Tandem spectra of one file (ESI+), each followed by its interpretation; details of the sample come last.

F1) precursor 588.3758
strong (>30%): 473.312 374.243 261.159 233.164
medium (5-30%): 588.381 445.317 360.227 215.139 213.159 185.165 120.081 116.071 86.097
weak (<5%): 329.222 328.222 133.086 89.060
Fragments with one fitting formula: 120.081 C8H10N+, 116.071 C5H10NO2+, 86.097 C5H12N+. Often a marker: 86.097 (leucine or isoleucine immonium); isomers are possible. tR 4.1 min.

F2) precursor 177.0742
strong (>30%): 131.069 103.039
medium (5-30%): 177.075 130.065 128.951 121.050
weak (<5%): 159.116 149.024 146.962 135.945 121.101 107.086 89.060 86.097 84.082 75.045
Ion formula probably C10H10NO2+. The selected precursor is its M+1 isotope peak. tR 3.9 min.

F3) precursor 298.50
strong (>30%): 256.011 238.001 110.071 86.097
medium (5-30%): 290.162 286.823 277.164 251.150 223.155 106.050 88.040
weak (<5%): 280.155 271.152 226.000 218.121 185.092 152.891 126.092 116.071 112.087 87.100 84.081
Fragments with one fitting formula: 88.040 C3H6NO2+, 86.097 C5H12N+. Often a marker: 86.097 (leucine or isoleucine immonium); isomers are possible. tR 4.2 min.

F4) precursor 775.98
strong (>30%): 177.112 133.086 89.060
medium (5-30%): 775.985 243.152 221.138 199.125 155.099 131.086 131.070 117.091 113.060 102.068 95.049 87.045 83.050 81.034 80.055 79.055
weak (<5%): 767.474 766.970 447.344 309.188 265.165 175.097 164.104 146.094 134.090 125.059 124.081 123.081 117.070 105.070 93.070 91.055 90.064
Fragments with one fitting formula: 133.086 C6H13O3+, 131.086 C10H11+, 131.070 C6H11O3+, 117.091 C6H13O2+, 113.060 C6H9O2+, 95.049 C6H7O+, 89.060 C4H9O2+, 87.045 C4H7O2+, 83.050 C5H7O+, 81.034 C5H5O+, 79.055 C6H7+. Often a marker: 133.086 (polyethylene glycol unit), 89.060 (polyethylene glycol unit); isomers are possible. tR 4.2 min.

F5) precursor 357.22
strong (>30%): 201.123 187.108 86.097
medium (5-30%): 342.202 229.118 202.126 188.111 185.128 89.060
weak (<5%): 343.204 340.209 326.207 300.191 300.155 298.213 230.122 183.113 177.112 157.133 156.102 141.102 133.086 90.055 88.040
Fragments with one fitting formula: 89.060 C4H9O2+, 86.097 C5H12N+. Often a marker: 86.097 (leucine or isoleucine immonium); isomers are possible. tR 3.7 min.

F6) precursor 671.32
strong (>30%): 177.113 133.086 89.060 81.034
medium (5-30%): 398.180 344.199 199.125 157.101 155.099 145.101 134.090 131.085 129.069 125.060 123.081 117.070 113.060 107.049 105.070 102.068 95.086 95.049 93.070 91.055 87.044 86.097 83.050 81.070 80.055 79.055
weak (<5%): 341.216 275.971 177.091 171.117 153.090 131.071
Fragments with one fitting formula: 157.101 C12H13+, 145.101 C11H13+, 131.085 C10H11+, 125.060 C7H9O2+, 123.081 C8H11O+, 117.070 C9H9+, 113.060 C6H9O2+, 107.049 C7H7O+, 105.070 C8H9+, 95.049 C6H7O+, 93.070 C7H9+, 91.055 C7H7+, 89.060 C4H9O2+, 87.044 C4H7O2+, 86.097 C5H12N+, 83.050 C5H7O+, 81.070 C6H9+, 81.034 C5H5O+, 79.055 C6H7+. Often a marker: 89.060 (polyethylene glycol unit); isomers are possible. tR 4.2 min.

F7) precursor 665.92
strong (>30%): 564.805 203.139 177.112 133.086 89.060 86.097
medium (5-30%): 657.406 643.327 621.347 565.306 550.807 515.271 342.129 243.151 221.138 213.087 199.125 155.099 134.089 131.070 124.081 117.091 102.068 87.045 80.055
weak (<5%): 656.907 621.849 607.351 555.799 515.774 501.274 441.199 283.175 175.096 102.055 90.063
Fragments with one fitting formula: 133.086 C6H13O3+, 131.070 C6H11O3+, 117.091 C6H13O2+, 89.060 C4H9O2+, 87.045 C4H7O2+, 86.097 C5H12N+. Often a marker: 133.086 (polyethylene glycol unit), 89.060 (polyethylene glycol unit), 86.097 (leucine or isoleucine immonium); isomers are possible. tR 4.1 min.

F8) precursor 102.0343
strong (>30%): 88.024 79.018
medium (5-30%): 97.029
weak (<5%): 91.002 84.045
No annotation. tR 3.8 min.

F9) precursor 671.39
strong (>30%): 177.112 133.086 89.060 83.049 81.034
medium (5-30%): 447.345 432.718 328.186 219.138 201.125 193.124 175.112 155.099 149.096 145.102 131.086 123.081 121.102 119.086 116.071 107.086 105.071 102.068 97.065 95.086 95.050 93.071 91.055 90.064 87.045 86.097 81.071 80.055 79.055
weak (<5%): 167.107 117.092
Fragments with one fitting formula: 149.096 C10H13O+, 145.102 C11H13+, 133.086 C6H13O3+, 131.086 C10H11+, 123.081 C8H11O+, 121.102 C9H13+, 119.086 C9H11+, 116.071 C5H10NO2+, 107.086 C8H11+, 105.071 C8H9+, 97.065 C6H9O+, 95.086 C7H11+, 95.050 C6H7O+, 93.071 C7H9+, 91.055 C7H7+, 89.060 C4H9O2+, 86.097 C5H12N+, 83.049 C5H7O+, 81.071 C6H9+, 81.034 C5H5O+. Often a marker: 133.086 (polyethylene glycol unit), 89.060 (polyethylene glycol unit), 86.097 (leucine or isoleucine immonium); isomers are possible. tR 4.1 min.

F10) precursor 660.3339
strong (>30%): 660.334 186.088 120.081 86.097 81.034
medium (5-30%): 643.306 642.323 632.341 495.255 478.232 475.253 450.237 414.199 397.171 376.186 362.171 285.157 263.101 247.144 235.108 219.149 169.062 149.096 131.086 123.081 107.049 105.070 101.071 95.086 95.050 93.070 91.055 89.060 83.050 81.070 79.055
Fragments with one fitting formula: 149.096 C10H13O+, 131.086 C10H11+, 123.081 C8H11O+, 120.081 C8H10N+, 107.049 C7H7O+, 105.070 C8H9+, 101.071 C4H9N2O+, 95.086 C7H11+, 95.050 C6H7O+, 93.070 C7H9+, 91.055 C7H7+, 89.060 C4H9O2+, 86.097 C5H12N+, 83.050 C5H7O+, 81.070 C6H9+, 81.034 C5H5O+, 79.055 C6H7+. Often a marker: 120.081 (phenylalanine immonium), 91.055 (benzyl or tropylium), 89.060 (polyethylene glycol unit); isomers are possible. tR 4.0 min.

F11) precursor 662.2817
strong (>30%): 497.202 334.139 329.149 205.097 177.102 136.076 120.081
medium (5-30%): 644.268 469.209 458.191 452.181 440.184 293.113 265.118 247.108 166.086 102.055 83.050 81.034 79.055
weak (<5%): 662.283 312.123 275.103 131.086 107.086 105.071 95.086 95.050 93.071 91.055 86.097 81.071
Fragments with one fitting formula: 136.076 C8H10NO+, 120.081 C8H10N+, 102.055 C4H8NO2+, 83.050 C5H7O+, 81.034 C5H5O+. Often a marker: 136.076 (tyrosine immonium), 120.081 (phenylalanine immonium); isomers are possible. tR 3.7 min.

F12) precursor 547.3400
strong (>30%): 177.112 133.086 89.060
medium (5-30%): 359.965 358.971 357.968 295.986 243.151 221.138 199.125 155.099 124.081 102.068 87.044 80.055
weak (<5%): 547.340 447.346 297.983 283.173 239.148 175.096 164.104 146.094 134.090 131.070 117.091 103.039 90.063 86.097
Fragments with one fitting formula: 133.086 C6H13O3+, 89.060 C4H9O2+, 87.044 C4H7O2+. Often a marker: 133.086 (polyethylene glycol unit), 89.060 (polyethylene glycol unit); isomers are possible. tR 4.0 min.

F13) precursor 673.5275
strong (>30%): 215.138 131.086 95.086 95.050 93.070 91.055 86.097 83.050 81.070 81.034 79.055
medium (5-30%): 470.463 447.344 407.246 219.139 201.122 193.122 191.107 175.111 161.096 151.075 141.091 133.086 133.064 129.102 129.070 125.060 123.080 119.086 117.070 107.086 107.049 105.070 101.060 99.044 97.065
Fragments with one fitting formula: 133.086 C6H13O3+, 131.086 C10H11+, 129.070 C10H9+, 125.060 C7H9O2+, 123.080 C8H11O+, 119.086 C9H11+, 117.070 C9H9+, 107.086 C8H11+, 107.049 C7H7O+, 105.070 C8H9+, 101.060 C5H9O2+, 99.044 C5H7O2+, 97.065 C6H9O+, 95.086 C7H11+, 95.050 C6H7O+, 93.070 C7H9+, 91.055 C7H7+, 86.097 C5H12N+, 83.050 C5H7O+, 81.070 C6H9+, 81.034 C5H5O+, 79.055 C6H7+. Often a marker: 91.055 (benzyl or tropylium), 86.097 (leucine or isoleucine immonium); isomers are possible. tR 3.7 min.

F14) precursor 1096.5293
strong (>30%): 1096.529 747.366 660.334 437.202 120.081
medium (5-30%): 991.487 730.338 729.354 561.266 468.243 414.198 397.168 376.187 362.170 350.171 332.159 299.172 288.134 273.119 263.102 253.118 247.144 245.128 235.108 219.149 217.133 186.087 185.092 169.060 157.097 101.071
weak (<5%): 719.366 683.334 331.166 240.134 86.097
Fragments with one fitting formula: 169.060 C7H9N2O3+, 120.081 C8H10N+, 101.071 C4H9N2O+, 86.097 C5H12N+. Often a marker: 120.081 (phenylalanine immonium); isomers are possible. tR 3.9 min.

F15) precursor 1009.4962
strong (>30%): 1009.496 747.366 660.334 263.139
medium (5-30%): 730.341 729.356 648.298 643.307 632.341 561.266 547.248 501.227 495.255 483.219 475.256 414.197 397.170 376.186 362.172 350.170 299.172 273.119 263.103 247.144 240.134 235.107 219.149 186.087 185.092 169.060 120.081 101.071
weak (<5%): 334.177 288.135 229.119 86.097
Fragments with one fitting formula: 169.060 C7H9N2O3+, 120.081 C8H10N+, 101.071 C4H9N2O+. Often a marker: 120.081 (phenylalanine immonium); isomers are possible. tR 4.0 min.

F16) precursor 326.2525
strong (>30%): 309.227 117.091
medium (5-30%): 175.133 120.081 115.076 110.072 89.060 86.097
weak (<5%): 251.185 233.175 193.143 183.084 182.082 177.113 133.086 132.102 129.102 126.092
Fragments with one fitting formula: 120.081 C8H10N+, 117.091 C6H13O2+, 115.076 C6H11O2+, 89.060 C4H9O2+, 86.097 C5H12N+. Often a marker: 86.097 (leucine or isoleucine immonium); isomers are possible. tR 3.9 min.

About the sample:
Species: Homo sapiens
Instrument: Q Exactive
Sample metadata: material: feces; method: Q Exactive
Project: AMG SeedGrant
